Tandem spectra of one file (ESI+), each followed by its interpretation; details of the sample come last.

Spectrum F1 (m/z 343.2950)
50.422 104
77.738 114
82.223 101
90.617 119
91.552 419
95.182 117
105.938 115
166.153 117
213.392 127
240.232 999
The ion is C19H39N2O3+. Much of the strong signal is not assigned to this ion. The spectrum may be mixed. Observed at 0.6 min. Energy setting: 30.

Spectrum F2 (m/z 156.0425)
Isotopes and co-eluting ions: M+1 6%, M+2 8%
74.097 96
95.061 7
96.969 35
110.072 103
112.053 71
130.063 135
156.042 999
Losses from the precursor: CO2 to 112.053, C3H9N to 96.969. Observed at 0.3 min. Energy setting: 30.

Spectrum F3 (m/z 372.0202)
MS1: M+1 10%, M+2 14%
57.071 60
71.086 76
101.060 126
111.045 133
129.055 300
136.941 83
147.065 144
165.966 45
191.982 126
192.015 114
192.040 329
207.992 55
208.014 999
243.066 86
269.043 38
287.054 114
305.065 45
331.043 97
Reads as magnesium adduct ion (MgC12H13N2O8Cl+). Estimated probability 0.51. Observed at 0.3 min. Energy setting: 30.

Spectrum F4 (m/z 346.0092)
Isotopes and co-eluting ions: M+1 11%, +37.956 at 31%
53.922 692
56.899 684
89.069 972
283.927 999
Reads as inorganic or metal-containing ion. Estimated probability 0.65. Observed at 0.5 min. Energy setting: 30.

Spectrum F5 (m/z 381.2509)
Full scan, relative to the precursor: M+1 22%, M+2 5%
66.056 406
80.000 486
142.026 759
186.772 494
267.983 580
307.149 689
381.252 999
Ion formula probably C19H38KN2O3+. This ion alone may not settle the call. Observed at 0.5 min. Energy setting: 30.

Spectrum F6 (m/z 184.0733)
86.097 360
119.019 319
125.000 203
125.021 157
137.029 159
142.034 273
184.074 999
The ion is C5H15NO4P+. The spectrum may be mixed. Observed at 0.3 min. Energy setting: 30.

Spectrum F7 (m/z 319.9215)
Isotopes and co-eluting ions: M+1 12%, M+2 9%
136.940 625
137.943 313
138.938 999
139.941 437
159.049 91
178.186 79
Reads as inorganic or metal-containing ion. Estimated probability 0.65. Observed at 0.3 min. Energy setting: 30.

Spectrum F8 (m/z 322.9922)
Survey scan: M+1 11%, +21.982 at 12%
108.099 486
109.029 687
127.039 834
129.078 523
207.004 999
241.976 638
The ion is C6H13O11P2+. Estimated probability 0.99. Observed at 0.6 min. Energy setting: 30.
Peaks:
- 109.029 C6H5O2+
- 127.039 C6H7O3+
Possible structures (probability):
- Fosfructose, O=P(O)(O)OCC1OC(O)(COP(=O)(O)O)C(O)C1O as [M+H-H2O]+: 0.30
- 1,6-di-O-phosphono-fructose, O=C(COP(=O)(O)O)C(O)C(O)C(O)COP(=O)(O)O as [M+H-H2O]+: 0.06
- Glucose-1,6-diphosphate, O=P(O)(O)OCC1OC(OP(=O)(O)O)C(O)C(O)C1O as [M+H-H2O]+: 0.04
- O=P(O)(O)OCC1OC2(COP(=O)(O)O2)C(O)C1O as [M+H]+: 0.03
- none of these: 0.57

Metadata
Sample origin: Homo sapiens
Mass spectrometer: Thermo Q Exactive Orbitrap
Sample: material: whole blood; clinical group: maple syrup urine disease; extract: methanol; method: reversed-phase C18, positive mode; disease state: MSUD; chromatography: Reversed phase; Phenomenex Kinetex C18 (30 x 2.1mm,1.7um)
Data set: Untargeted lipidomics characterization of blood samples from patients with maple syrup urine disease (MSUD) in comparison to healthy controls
